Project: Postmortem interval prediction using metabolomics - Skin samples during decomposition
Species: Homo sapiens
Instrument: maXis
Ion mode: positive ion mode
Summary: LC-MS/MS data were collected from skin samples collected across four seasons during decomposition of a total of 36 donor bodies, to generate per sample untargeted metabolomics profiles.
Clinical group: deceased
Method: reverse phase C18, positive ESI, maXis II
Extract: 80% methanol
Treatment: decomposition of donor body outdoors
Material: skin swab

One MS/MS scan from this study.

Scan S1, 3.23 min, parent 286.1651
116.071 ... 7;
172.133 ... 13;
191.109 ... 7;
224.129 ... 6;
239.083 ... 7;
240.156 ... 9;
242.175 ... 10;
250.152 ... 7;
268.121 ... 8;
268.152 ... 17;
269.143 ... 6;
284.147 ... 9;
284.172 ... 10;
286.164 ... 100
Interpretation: Precursor loses CO2 to 242.175. Small ions: 116.071 C5H10NO2+. Formula: undetermined. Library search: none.
